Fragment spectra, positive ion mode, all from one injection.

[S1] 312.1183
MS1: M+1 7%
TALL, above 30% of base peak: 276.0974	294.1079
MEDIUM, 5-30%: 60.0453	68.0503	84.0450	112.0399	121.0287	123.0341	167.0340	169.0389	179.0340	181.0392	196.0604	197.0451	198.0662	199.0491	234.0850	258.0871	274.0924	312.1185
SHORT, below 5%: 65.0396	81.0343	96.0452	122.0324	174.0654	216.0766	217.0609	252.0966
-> Formula candidates: C13H18N3O6+ (77% of fragment height); C9H24NNaO7P+ (80% of fragment height). Precursor loses H2O to 294.1079, 2 H2O to 276.0974. Low-mass fragments fit 112.0399 C5H6NO2+, 84.0450 C4H6NO+, 68.0503 C4H6N+, 60.0453 C2H6NO+. Retention time: 627 s.

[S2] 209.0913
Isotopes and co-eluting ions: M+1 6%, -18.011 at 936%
TALL, above 30% of base peak: 87.0447 [C4H7O2+ (piece *CCCC(=O)O)]	123.0556 [C6H7N2O+ loss of C4H6O2]	209.0923 [precursor]
MEDIUM, 5-30%: 106.0292 [C6H4NO+]
SHORT, below 5%: 77.9487	78.0345	80.0504	80.9716	81.0346	81.0588	81.0636	84.9234	90.1134	92.9769	93.0561	107.8850	120.9167	159.0701
-> Likely 4-(3-carbamoylpyridin-1-ium-1-yl)butanoic acid, NC(=O)c1ccc[n+](CCCC(=O)O)c1 (C10H13N2O3, [M]+). Confidence 0.70. Retention time: 663 s.
Possible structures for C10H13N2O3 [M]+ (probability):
4-(3-carbamoylpyridin-1-ium-1-yl)butanoic acid, NC(=O)c1ccc[n+](CCCC(=O)O)c1: 70%
other: 30%

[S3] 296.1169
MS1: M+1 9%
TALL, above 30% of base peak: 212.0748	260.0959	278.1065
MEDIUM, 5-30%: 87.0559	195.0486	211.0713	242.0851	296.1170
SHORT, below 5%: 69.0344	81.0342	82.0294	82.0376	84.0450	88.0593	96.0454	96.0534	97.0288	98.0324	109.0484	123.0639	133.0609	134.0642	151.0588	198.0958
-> Ion formula C10H19N2O8+; adduct and structure open. What was isolated is the M+1 isotope of that ion. Retention time: 667 s.

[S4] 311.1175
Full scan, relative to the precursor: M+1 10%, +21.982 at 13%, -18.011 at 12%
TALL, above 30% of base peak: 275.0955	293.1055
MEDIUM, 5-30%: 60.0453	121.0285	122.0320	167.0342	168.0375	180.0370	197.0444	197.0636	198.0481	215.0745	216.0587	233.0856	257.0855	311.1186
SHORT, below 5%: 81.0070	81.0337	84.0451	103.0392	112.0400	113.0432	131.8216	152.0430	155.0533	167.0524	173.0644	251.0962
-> Tentative composition C11H20NO9+. What was isolated is the M+1 isotope of that ion. Retention time: 648 s.

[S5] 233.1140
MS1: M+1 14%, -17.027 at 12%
TALL, above 30% of base peak: 72.0816 [C4H10N+]
MEDIUM, 5-30%: 55.0551 [C4H7+]	233.1128 [precursor]
SHORT, below 5%: 134.0455
-> [M+H]+ of C9H16N2O5; probably H-val-asp-oh, CC(C)C(N)C(=O)NC(CC(=O)O)C(=O)O or a near isomer. Class: Carboxylic acids and derivatives. Confidence 0.72. Retention time: 659 s.
Possible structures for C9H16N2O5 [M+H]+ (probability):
H-val-asp-oh, CC(C)C(N)C(=O)NC(CC(=O)O)C(=O)O: 72%
other: 28%

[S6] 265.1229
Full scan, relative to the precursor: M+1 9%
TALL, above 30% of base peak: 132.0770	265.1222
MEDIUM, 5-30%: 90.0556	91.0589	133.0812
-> Tentatively Creatine riboside, CN(CC(=O)O)C(N)=NC1OC(CO)C(O)C1O (C9H17N3O6, [M+H]+). What was isolated is the M+1 isotope of that ion. Confidence 0.53. Retention time: 678 s.

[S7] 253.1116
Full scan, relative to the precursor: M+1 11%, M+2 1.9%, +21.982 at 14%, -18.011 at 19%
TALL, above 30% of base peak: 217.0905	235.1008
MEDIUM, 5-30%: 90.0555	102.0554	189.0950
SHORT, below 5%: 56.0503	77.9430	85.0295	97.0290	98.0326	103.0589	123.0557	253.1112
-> Tentative composition C9H18NO7+. What was isolated is the M+1 isotope of that ion. Retention time: 643 s.

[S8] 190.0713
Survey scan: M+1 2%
TALL, above 30% of base peak: 90.0557 [C3H8NO2+]	101.0239 [C4H5O3+ loss of C3H7NO2]	126.0553 [C6H8NO2+ loss of CH2O2 + H2O]	130.0502 [C5H8NO3+ loss of C2H4O2]	172.0605 [C7H10NO4+ loss of H2O]
MEDIUM, 5-30%: 55.0188 [C3H3O+]	73.0291 [C3H5O2+]	84.0451 [C4H6NO+]	98.0605 [C5H8NO+ loss of C2H4O4]	102.0563	144.0655 [C6H10NO3+ loss of CH2O2]	144.1133	148.0607 [C5H10NO4+ loss of C2H2O]	154.0501 [C7H8NO3+ loss of 2 H2O]	190.0728 [precursor]
-> Tentatively 4-(1-carboxyethylamino)-4-oxobutanoic acid, CC(NC(=O)CCC(=O)O)C(=O)O (C7H11NO5, [M+H]+). Class: Carboxylic acids and derivatives. Confidence 0.68. Retention time: 678 s.
Possible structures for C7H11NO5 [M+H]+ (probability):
4-(1-carboxyethylamino)-4-oxobutanoic acid, CC(NC(=O)CCC(=O)O)C(=O)O: 68%
other: 32%

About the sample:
Sample origin: Homo sapiens
MS platform: Thermo Q Exactive HF hybrid Orbitrap
Clinical group: peanut allergic
Time: infancy
Material: feces
Sample: chromatography: HILIC; SeQuant ZIC-pHILIC (150 x 2.1 mm,5um); allergic infant: Allergic infant
Project: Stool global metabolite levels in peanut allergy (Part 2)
